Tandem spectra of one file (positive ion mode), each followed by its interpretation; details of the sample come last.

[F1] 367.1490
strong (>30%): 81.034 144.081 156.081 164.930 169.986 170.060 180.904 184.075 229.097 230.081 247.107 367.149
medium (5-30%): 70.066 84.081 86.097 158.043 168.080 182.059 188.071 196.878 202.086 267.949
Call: Small ions: 156.081 C11H10N+, 144.081 C10H10N+, 86.097 C5H12N+, 84.081 C5H10N+, 81.034 C5H5O+, 70.066 C4H8N+. Commonly read as 84.081 (lysine or pipecolate immonium), 70.066 (proline immonium), though other structures fit. Eluted at 0.4 min.

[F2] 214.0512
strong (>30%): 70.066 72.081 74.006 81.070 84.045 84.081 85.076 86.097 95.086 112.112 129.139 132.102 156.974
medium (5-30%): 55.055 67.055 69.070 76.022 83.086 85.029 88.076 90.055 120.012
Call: Small ions: 90.055 C3H8NO2+, 85.076 C4H9N2+. Eluted at 0.5 min.

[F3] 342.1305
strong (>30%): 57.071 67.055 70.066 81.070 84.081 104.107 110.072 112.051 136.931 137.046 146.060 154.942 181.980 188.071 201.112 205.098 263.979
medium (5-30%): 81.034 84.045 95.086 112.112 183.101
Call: Precursor loses C2H8NO4P to 201.112. Small ions: 112.112 C7H14N+, 112.051 C4H6N3O+, 110.072 C5H8N3+, 104.107 C5H14NO+, 95.086 C7H11+, 84.081 C5H10N+, 84.045 C4H6NO+, 81.070 C6H9+, 81.034 C5H5O+, 70.066 C4H8N+, 67.055 C5H7+, 57.071 C4H9+. Commonly read as 110.072 (histidine immonium), 104.107 (choline), 84.081 (lysine or pipecolate immonium), though other structures fit. Eluted at 0.7 min.

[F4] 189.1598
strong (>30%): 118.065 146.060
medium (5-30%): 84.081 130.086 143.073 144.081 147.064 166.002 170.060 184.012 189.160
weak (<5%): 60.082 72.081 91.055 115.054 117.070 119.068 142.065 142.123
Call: Best ion formula, uncertain: C9H21N2O2+. A better scan would help confirm this. Much of the strong signal is not assigned to this ion. Eluted at 0.5 min.

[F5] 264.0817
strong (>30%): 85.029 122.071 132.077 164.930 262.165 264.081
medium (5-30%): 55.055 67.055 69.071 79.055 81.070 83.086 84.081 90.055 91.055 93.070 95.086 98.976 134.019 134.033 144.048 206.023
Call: Tentative formulas, best first: C8H14N3O7+ (69% of fragment height). If right, neutral C8H13N3O7, [M+H]+. Assuming C8H14N3O7+: assigned ions: 132.077 C4H10N3O2+, 122.071 C6H8N3+, 95.086 C7H11+, 93.070 C7H9+, 91.055 C7H7+, 90.055 C3H8NO2+, 85.029 C4H5O2+, 84.081 C5H10N+, 83.086 C6H11+, 81.070 C6H9+, 79.055 C6H7+, 69.071 C5H9+, 67.055 C5H7+, 55.055 C4H7+. Eluted at 0.7 min.

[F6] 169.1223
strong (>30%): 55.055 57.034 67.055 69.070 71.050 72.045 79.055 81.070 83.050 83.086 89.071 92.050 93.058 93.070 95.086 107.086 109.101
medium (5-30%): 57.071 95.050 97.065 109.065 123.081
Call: Precursor loses C2H6O to 123.081, C2H4O2 to 109.101. Small ions: 109.101 C8H13+, 109.065 C7H9O+, 107.086 C8H11+, 97.065 C6H9O+, 95.086 C7H11+, 95.050 C6H7O+, 93.070 C7H9+, 83.086 C6H11+, 83.050 C5H7O+, 81.070 C6H9+, 79.055 C6H7+, 71.050 C4H7O+, 69.070 C5H9+, 67.055 C5H7+, 57.071 C4H9+, 57.034 C3H5O+, 55.055 C4H7+. Eluted at 0.1 min.

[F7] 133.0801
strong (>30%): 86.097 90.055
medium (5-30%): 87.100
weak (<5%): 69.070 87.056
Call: Composition C4H10N3O2+; not identified further. The selected precursor is its M+1 isotope peak. Eluted at 0.4 min.

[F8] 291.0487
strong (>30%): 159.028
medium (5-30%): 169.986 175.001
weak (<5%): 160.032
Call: Tentative formulas, best first: C8H12N4O6P+ (81% of fragment height). Eluted at 0.4 min.

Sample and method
Organism: Mus musculus
Instrument: Q Exactive
Latitude and longitude as deposited: 35.19 N, 97.44 W
Treatment: carnitine
Material: heart slices
Method: C8 column, positive mode, Q Exactive
Extract: methanol-water (1:1)
Study: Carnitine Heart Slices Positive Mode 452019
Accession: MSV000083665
